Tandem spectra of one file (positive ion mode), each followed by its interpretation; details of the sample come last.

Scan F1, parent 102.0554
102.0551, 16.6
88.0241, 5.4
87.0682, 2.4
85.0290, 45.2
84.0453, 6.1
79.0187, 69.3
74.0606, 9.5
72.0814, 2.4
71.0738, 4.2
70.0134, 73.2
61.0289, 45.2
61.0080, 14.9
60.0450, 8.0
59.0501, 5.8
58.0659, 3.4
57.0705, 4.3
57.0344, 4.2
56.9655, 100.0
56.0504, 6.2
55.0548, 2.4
Tentative composition C4H8NO2+. Some main peaks are unassigned, so the spectrum may be mixed.

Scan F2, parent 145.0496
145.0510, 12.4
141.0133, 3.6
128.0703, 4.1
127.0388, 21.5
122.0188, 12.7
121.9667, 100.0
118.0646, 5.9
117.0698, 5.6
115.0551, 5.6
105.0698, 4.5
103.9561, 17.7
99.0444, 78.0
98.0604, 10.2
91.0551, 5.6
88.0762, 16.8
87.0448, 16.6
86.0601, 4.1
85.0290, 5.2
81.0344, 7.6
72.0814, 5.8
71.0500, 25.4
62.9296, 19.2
Composition C6H9O4+; not identified further.

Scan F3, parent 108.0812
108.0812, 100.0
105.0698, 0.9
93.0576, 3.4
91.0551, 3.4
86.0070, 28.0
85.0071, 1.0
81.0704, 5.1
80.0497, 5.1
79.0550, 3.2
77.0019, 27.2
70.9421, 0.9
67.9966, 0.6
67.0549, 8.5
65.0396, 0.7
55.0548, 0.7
Precursor loses NH3 to 91.0551, HCN to 81.0704, C2H4 to 80.0497. Small ions: 81.0704 C6H9+, 80.0497 C5H6N+, 79.0550 C6H7+, 67.0549 C5H7+.

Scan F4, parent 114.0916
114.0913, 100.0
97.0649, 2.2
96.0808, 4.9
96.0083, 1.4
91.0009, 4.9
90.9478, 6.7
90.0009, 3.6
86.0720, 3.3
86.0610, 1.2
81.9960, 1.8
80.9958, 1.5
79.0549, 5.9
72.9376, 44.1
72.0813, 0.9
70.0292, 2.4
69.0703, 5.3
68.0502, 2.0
C6H12NO+; most likely C6H11NO as [M+H]+. No structure assigned.

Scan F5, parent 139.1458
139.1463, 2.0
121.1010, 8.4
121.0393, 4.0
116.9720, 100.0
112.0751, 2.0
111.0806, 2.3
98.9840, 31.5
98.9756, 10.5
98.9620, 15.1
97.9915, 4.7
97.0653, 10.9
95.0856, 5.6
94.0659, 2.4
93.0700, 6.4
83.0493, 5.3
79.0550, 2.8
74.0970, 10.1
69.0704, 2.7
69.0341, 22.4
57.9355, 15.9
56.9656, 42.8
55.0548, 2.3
Not annotated.

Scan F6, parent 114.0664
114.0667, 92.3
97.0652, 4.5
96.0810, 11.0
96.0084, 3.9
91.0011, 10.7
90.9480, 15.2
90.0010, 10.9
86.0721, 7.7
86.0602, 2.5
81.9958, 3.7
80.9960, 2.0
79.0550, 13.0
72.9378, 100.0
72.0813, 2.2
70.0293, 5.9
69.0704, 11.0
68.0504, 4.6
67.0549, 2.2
Tentative composition C4H8N3O+.

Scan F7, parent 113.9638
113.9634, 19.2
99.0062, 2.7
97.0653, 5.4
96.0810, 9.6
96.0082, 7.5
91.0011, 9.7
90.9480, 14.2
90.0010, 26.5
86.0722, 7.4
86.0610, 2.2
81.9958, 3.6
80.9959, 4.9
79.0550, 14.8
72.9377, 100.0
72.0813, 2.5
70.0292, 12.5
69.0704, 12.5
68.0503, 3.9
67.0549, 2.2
Probably not a sample metabolite as such: iron adduct ion, FeC2H4NO+. This scan alone may not settle the call.

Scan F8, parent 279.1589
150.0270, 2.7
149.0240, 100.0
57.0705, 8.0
Tentatively Dibutyl phthalate, CCCCOC(=O)c1ccccc1C(=O)OCCCC or a related isomer (C16H22O4, [M+H]+). Class: Benzene and substituted derivatives.
Possible structures for C16H22O4 [M+H]+ (probability): Dibutyl phthalate, CCCCOC(=O)c1ccccc1C(=O)OCCCC 0.55; Diisobutyl phthalate, CC(C)COC(=O)c1ccccc1C(=O)OCC(C)C 0.11; something else 0.34
Peaks: 57.0705 C4H9+; 149.0240 C8H5O3+ (C8H18O lost)

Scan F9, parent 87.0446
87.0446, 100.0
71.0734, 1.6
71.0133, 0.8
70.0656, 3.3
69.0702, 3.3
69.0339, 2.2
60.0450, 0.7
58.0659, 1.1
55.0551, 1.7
Precursor loses H2O to 69.0339. Small ions: 71.0133 C3H3O2+, 69.0339 C4H5O+.

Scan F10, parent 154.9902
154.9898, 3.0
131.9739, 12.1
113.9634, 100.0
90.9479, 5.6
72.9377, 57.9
Likely inorganic or metal-containing ion.

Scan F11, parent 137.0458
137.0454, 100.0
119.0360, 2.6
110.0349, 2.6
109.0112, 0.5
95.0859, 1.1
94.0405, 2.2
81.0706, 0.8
[M+H]+ of C5H4N4O; best candidate, uncertain: Hypoxanthine, Oc1ncnc2nc[nH]c12.
Possible structures for C5H4N4O [M+H]+ (probability): Hypoxanthine, Oc1ncnc2nc[nH]c12 0.68; Allopurinol, Oc1ncnc2n[nH]cc12 0.07; something else 0.25
Peaks: 94.0405 C4H4N3+ (HNCO lost); 110.0349 C4H4N3O+ (HCN lost); 119.0360 C5H3N4+ (H2O lost); 137.0454 precursor

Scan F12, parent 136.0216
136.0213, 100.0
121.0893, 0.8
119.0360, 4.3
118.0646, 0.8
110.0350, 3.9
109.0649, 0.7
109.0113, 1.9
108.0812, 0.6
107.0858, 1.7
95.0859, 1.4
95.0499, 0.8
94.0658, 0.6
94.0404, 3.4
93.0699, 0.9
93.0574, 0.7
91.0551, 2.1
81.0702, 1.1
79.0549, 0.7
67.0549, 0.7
Composition C7H6NS+; not identified further. This scan alone may not settle the call.

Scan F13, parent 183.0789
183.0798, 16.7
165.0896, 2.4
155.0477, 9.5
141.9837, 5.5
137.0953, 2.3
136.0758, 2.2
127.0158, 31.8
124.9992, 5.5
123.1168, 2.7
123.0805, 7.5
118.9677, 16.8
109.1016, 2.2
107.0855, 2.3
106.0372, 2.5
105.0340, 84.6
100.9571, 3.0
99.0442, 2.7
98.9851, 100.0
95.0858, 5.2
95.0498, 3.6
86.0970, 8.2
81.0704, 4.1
Precursor loses C4H8 to 127.0158. Small ions: 95.0858 C7H11+, 86.0970 C5H12N+.

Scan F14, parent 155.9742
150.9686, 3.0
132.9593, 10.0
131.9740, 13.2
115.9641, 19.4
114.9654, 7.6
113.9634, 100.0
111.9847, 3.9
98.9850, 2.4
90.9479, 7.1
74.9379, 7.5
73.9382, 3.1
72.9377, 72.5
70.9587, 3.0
Likely inorganic or metal-containing ion.

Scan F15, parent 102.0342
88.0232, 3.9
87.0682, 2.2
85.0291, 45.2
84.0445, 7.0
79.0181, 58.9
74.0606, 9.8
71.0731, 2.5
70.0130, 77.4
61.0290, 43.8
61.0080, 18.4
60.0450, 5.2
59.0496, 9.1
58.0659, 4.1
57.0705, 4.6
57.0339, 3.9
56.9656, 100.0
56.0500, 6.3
No confident match or formula.

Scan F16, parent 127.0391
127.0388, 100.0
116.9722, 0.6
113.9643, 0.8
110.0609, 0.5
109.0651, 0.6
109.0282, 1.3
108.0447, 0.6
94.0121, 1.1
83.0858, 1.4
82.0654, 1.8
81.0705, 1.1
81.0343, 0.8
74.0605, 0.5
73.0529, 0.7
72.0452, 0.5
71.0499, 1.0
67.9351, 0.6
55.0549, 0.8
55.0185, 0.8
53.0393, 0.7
Composition C6H7O3+; not identified further.

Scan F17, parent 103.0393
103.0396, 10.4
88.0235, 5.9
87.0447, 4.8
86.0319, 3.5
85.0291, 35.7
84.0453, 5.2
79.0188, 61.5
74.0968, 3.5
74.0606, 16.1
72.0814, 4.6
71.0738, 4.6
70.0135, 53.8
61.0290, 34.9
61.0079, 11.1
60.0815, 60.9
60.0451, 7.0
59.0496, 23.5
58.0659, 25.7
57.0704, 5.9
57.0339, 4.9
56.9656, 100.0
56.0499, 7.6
Tentative composition C4H7O3+. This spectrum alone may not be enough to confirm it. Some main peaks are unassigned, so the spectrum may be mixed.

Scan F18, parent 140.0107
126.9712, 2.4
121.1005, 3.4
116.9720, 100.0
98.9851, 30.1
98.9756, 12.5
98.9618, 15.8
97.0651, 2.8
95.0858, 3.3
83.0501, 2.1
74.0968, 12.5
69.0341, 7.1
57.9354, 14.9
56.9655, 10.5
No annotation.

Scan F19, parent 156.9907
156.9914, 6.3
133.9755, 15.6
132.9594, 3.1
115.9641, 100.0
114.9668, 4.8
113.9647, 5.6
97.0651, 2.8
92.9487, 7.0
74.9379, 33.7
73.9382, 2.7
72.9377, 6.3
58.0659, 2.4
Likely inorganic or metal-containing ion.

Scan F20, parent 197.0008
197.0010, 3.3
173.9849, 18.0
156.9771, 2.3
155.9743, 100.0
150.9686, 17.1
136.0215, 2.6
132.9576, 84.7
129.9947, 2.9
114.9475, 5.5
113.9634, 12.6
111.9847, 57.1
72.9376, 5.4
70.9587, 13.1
Likely inorganic or metal-containing ion.

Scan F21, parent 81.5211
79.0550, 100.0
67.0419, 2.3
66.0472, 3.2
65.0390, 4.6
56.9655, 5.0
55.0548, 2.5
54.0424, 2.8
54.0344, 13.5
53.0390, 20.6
Unassigned.

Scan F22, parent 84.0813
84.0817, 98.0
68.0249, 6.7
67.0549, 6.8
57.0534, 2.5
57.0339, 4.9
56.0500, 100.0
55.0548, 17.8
Precursor loses C2H4 to 56.0500. Small ions: 67.0549 C5H7+, 56.0500 C3H6N+, 55.0548 C4H7+.

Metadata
Study organism: Rattus norvegicus
Mass spectrometer: Thermo Q Exactive HF-X Orbitrap
Sample: method: positive ion mode, reversed phase HSS T3; material: Rat H9C2 cell line; chromatography: Reversed phase; ACQUITY UPLC HSS T3 (100 x 2.1mm,1.8um)
Data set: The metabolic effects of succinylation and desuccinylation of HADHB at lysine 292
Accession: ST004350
